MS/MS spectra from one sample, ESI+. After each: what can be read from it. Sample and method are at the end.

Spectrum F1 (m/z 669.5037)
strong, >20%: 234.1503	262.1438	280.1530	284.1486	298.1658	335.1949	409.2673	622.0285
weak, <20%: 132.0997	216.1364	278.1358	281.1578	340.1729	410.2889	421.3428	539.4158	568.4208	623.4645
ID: Precursor loses C2H6O to 623.4645. No formula scored well. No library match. Elutes at 8.3 min.

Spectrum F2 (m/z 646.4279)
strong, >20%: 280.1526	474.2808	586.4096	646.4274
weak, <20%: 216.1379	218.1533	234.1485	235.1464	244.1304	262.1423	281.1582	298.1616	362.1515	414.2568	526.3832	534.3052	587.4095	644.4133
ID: Likely formula C35H61NO8 ([M+Na]+, ion C35H61NNaO8+). Confidence 0.73. Elutes at 8.3 min.
Peak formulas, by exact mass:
- 216.1379 C14H18NO+
- 218.1533 C14H20NO+
- 234.1485 C14H20NO2+
- 244.1304 C13H19NNaO2+
- 298.1616 C13H25NNaO5+
- 474.2808 C25H41NNaO6+
- 534.3052 C27H45NNaO8+
- 646.4274 C35H61NNaO8+ (precursor)

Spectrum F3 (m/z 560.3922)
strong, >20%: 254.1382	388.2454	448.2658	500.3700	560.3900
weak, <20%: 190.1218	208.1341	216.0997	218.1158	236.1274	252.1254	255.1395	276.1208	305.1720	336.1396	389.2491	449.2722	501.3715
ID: Likely formula C31H55NO6 ([M+Na]+, ion C31H55NNaO6+). Confidence 0.84. Elutes at 8.4 min.
Peak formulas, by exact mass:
- 190.1218 C12H16NO+
- 208.1341 C12H18NO2+
- 216.0997 C11H15NNaO2+
- 218.1158 C11H17NNaO2+
- 236.1274 C13H18NO3+
- 254.1382 C13H20NO4+
- 276.1208 C13H19NNaO4+
- 305.1720 C16H26NaO4+
- 388.2454 C21H35NNaO4+
- 448.2658 C23H39NNaO6+
- 449.2722 C23H40NNaO6+•
- 500.3700 C29H51NNaO4+ (C2H4O2 lost)
- 560.3900 C31H55NNaO6+ (precursor)

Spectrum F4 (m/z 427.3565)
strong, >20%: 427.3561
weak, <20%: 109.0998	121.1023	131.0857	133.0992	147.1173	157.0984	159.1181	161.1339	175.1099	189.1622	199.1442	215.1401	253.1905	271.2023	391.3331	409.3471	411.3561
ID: The ion is C29H47O2+. A better scan would help confirm this. Elutes at 8.5 min.

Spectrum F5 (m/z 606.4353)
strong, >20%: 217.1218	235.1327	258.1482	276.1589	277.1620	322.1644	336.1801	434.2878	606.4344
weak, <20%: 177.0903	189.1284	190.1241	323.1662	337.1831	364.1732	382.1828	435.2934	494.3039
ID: Ion formula probably C35H60NO7+. A better scan would help confirm this. Confidence 0.71. Elutes at 8.5 min.
Peak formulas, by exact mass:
- 177.0903 C11H13O2+
- 217.1218 C14H17O2+
- 235.1327 C14H19O3+
- 258.1482 C16H20NO2+
- 276.1589 C16H22NO3+
- 322.1644 C17H24NO5+
- 336.1801 C18H26NO5+
- 364.1732 C19H26NO6+
- 434.2878 C25H40NO5+
- 606.4344 C35H60NO7+ (precursor)

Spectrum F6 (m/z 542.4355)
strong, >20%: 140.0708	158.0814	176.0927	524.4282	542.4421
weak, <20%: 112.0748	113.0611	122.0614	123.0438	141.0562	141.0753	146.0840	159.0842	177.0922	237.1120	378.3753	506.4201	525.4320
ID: Small ions: 158.0814 C7H12NO3+, 140.0708 C7H10NO2+. No formula scored well. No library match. Elutes at 8.5 min.

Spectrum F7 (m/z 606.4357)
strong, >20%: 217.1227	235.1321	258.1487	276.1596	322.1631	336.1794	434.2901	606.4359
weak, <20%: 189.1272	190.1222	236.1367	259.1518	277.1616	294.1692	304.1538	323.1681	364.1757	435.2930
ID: Ion formula probably C35H60NO7+. A better scan would help confirm this. Confidence 0.77. Elutes at 8.5 min.
Peak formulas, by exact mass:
- 189.1272 C13H17O+
- 190.1222 C12H16NO+
- 217.1227 C14H17O2+
- 235.1321 C14H19O3+
- 258.1487 C16H20NO2+
- 276.1596 C16H22NO3+
- 294.1692 C16H24NO4+
- 304.1538 C17H22NO4+
- 322.1631 C17H24NO5+
- 336.1794 C18H26NO5+
- 364.1757 C19H26NO6+
- 434.2901 C25H40NO5+
- 606.4359 C35H60NO7+ (precursor)

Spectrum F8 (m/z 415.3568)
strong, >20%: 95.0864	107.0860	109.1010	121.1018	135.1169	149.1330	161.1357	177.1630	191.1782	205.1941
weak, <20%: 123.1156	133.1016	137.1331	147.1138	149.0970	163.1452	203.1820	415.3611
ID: Likely formula C28H46O2 ([M+H]+, ion C28H47O2+). Confidence 0.80. Elutes at 8.6 min.
Peak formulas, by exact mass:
- 95.0864 C7H11+
- 107.0860 C8H11+
- 109.1010 C8H13+
- 121.1018 C9H13+
- 133.1016 C10H13+
- 135.1169 C10H15+
- 137.1331 C10H17+
- 149.1330 C11H17+
- 177.1630 C13H21+
- 205.1941 C15H25+
- 415.3611 C28H47O2+ (precursor)

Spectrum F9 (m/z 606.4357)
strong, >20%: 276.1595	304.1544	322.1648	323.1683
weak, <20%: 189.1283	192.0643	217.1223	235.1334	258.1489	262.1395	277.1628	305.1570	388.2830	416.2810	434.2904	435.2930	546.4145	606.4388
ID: Ion formula probably C35H60NO7+. A better scan would help confirm this. Confidence 0.81. Elutes at 8.6 min.
Peak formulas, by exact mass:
- 192.0643 C10H10NO3+
- 217.1223 C14H17O2+
- 235.1334 C14H19O3+
- 258.1489 C16H20NO2+
- 276.1595 C16H22NO3+
- 304.1544 C17H22NO4+
- 322.1648 C17H24NO5+
- 388.2830 C24H38NO3+
- 434.2904 C25H40NO5+
- 546.4145 C33H56NO5+ (C2H4O2 lost)
- 606.4388 C35H60NO7+ (precursor)

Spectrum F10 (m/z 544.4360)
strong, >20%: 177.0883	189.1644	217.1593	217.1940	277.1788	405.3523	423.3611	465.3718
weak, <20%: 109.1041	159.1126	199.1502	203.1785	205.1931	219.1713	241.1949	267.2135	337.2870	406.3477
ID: Ion formula probably C34H58NO4+. A better scan would help confirm this. Confidence 0.85. Elutes at 8.7 min.
Peak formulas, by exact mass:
- 189.1644 C14H21+
- 203.1785 C15H23+
- 217.1593 C15H21O+
- 217.1940 C16H25+
- 241.1949 C18H25+
- 277.1788 C17H25O3+
- 337.2870 C25H37+
- 423.3611 C30H47O+
- 465.3718 C32H49O2+ (C2H9NO2 lost)
Structure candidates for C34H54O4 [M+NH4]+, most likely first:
- Betulin diacetate, C=C(C)C1CCC2(COC(C)=O)CCC3(C)C(CCC4C5(C)CCC(OC(C)=O)C(C)(C)C5CCC43C)C12 0.30
- CC(=O)OCC12CCC(C(C)C)=C1C1CCC3C4(C)CCC(OC(C)=O)C(C)(C)C4CCC3(C)C1(C)CC2 0.07
- C=C1CCC2(COC(C)=O)CCC3(C)C(CCC4C5(C)CCC(OC(C)=O)C(C)(C)C5CCC43C)C2C1C 0.06
- something else 0.57

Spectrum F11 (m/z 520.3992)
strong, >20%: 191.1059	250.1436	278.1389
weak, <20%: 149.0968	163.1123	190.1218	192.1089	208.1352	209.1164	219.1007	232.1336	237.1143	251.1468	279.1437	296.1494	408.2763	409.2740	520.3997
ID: Candidate ion formulas, none certain: C31H54NO5+ (70% of fragment height). If C31H54NO5+: peaks explained: 296.1494 C15H22NO5+, 278.1389 C15H20NO4+, 250.1436 C14H20NO3+, 232.1336 C14H18NO2+, 209.1164 C12H17O3+, 191.1059 C12H15O2+, 190.1218 C12H16NO+, 149.0968 C10H13O+. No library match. Elutes at 8.7 min.

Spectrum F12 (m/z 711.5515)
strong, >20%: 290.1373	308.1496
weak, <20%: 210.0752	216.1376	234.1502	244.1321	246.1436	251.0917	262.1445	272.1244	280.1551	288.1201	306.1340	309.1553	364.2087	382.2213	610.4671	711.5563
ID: Candidate ion formulas, none certain: C40H75N2O8+ (92% of fragment height). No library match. Elutes at 8.7 min.

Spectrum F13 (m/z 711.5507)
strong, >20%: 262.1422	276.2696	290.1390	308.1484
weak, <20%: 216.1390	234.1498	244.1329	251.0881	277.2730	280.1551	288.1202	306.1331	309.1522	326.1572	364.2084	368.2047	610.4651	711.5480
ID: Candidate ion formulas, none certain: C40H75N2O8+ (92% of fragment height). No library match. Elutes at 8.8 min.

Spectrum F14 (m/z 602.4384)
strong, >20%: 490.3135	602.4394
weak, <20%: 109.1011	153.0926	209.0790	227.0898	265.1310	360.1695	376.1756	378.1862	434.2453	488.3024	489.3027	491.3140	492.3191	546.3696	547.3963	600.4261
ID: Ion formula probably C34H61NNaO6+. A better scan would help confirm this. Elutes at 8.8 min.

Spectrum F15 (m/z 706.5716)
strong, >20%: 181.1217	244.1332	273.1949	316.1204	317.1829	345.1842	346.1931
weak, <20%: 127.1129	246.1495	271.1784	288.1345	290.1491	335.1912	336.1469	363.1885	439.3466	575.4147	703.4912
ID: Ion formula probably C39H81NO7P+. A better scan would help confirm this. Elutes at 8.9 min.

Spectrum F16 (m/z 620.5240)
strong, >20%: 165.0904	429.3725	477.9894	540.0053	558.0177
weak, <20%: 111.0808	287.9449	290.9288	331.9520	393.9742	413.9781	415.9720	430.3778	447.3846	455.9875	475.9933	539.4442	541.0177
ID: Ion formula probably C38H70NO5+. Much of the strong signal is not assigned to this ion. Elutes at 8.9 min.

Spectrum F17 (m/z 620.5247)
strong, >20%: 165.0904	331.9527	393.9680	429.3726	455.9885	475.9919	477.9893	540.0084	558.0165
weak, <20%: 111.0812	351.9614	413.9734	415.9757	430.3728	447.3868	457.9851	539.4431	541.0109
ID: Ion formula probably C38H70NO5+. Much of the strong signal is not assigned to this ion. Elutes at 8.9 min.

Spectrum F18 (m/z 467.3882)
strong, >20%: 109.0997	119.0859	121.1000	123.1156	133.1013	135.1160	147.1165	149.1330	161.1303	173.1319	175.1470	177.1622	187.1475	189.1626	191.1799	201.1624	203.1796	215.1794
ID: Likely formula C32H50O2 ([M+H]+, ion C32H51O2+). Confidence 0.85. Elutes at 9.0 min.
Peak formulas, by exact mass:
- 119.0859 C9H11+
- 133.1013 C10H13+
- 135.1160 C10H15+
- 147.1165 C11H15+
- 149.1330 C11H17+
- 173.1319 C13H17+
- 175.1470 C13H19+
- 187.1475 C14H19+
- 191.1799 C14H23+
- 203.1796 C15H23+
- 215.1794 C16H23+

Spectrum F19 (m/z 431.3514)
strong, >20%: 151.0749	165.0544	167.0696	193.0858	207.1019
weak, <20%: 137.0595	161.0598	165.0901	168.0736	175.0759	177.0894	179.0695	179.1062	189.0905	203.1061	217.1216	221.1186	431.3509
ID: Likely formula C28H46O3 ([M+H]+, ion C28H47O3+). Confidence 0.72. Elutes at 9.2 min.
Peak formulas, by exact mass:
- 137.0595 C8H9O2+
- 151.0749 C9H11O2+
- 161.0598 C10H9O2+
- 165.0544 C9H9O3+
- 165.0901 C10H13O2+
- 167.0696 C9H11O3+
- 175.0759 C11H11O2+
- 179.0695 C10H11O3+
- 179.1062 C11H15O2+
- 189.0905 C12H13O2+
- 193.0858 C11H13O3+
- 203.1061 C13H15O2+
- 207.1019 C12H15O3+
- 217.1216 C14H17O2+
- 431.3509 C28H47O3+ (precursor)
Structure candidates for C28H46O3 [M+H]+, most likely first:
- CC1=C(C)C2=C(CCC(C)(CCCC(C)CCCC(C)CCCC(C)C)O2)C(=O)C1=O 0.11
- CC(=CCC1=C(O)C(C)=C(C)C(=O)C1=O)CCCC(C)CCCC(C)CCCC(C)C 0.06
- Cc1c(O)cc2c(c1C)OC(C)(CCCC(C)CCCC(C)CCCC(C)C)CC2=O 0.05
- Cc1c(O)cc2c(c1C=O)OC(C)(CCCC(C)CCCC(C)CCCC(C)C)CC2 0.03
- something else 0.75

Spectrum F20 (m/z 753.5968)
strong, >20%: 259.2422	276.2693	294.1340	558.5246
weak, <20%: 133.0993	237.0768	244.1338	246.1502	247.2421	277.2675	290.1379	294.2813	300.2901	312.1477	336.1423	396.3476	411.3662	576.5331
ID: A weak lead: HexCer 37:4;O2, C43H77NO8, [M+NH4]+. Confidence 0.69. Elutes at 9.2 min.
Peak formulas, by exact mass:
- 237.0768 C12H13O5+
- 244.1338 C15H18NO2+
- 247.2421 C18H31+
- 259.2422 C19H31+
- 276.2693 C19H34N+
- 290.1379 C16H20NO4+
- 294.1340 C15H20NO5+
- 300.2901 C18H38NO2+
- 336.1423 C17H22NO6+
- 396.3476 C24H46NO3+
- 558.5246 C37H68NO2+
- 576.5331 C37H70NO3+

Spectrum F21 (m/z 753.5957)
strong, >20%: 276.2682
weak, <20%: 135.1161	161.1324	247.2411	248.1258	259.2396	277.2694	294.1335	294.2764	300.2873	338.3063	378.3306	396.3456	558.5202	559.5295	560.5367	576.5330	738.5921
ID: Probably HexCer 37:4;O2, C43H77NO8, as [M+NH4]+. Confidence 0.78. Elutes at 9.3 min.
Peak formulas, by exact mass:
- 247.2411 C18H31+
- 276.2682 C19H34N+
- 294.1335 C15H20NO5+
- 396.3456 C24H46NO3+
- 576.5330 C37H70NO3+

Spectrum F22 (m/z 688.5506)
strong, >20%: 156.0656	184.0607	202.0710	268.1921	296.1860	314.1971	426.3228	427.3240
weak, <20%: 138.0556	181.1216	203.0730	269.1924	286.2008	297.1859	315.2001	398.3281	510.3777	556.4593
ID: Small ions: 156.0656 C7H10NO3+, 138.0556 C7H8NO2+. No formula scored well. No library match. Elutes at 9.3 min.

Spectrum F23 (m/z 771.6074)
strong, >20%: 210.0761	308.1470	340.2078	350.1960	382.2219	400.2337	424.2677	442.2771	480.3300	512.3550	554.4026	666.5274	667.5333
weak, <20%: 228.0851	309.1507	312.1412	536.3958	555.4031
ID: Ion formula probably C43H83N2O9+. A better scan would help confirm this. Confidence 0.74. Elutes at 9.3 min.
Peak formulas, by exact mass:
- 210.0761 C10H12NO4+
- 350.1960 C19H28NO5+
- 382.2219 C20H32NO6+
- 400.2337 C20H34NO7+
- 424.2677 C23H38NO6+
- 512.3550 C28H50NO7+
- 554.4026 C31H56NO7+
- 666.5274 C39H72NO7+

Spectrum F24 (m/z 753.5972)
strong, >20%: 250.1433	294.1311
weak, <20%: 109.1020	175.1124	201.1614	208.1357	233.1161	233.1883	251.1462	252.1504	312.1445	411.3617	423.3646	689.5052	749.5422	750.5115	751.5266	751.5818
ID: A weak lead: HexCer 37:4;O2, C43H77NO8, [M+NH4]+. A better scan would help confirm this. Confidence 0.69. Elutes at 9.3 min.
Peak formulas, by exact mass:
- 109.1020 C8H13+
- 175.1124 C12H15O+
- 233.1161 C14H17O3+
- 250.1433 C14H20NO3+
- 312.1445 C15H22NO6+
- 411.3617 C29H47O+

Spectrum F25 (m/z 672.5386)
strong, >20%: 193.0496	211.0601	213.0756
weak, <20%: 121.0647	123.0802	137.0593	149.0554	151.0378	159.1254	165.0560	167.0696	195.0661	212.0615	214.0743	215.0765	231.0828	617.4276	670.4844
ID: Ion formula probably C38H74NO8+. Confidence 0.63. Elutes at 9.3 min.
Peak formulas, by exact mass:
- 121.0647 C8H9O+
- 123.0802 C8H11O+
- 137.0593 C8H9O2+
- 167.0696 C9H11O3+
- 193.0496 C10H9O4+
- 211.0601 C10H11O5+
- 213.0756 C10H13O5+

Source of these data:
Source: Atta texana
MS platform: maXis
Run details: setting: fungus garden layer D; method: C18 reversed phase LC, maXis Q-TOF, ESI positive; material: fungus garden; extract: dichloromethane-methanol (2:1)
Project: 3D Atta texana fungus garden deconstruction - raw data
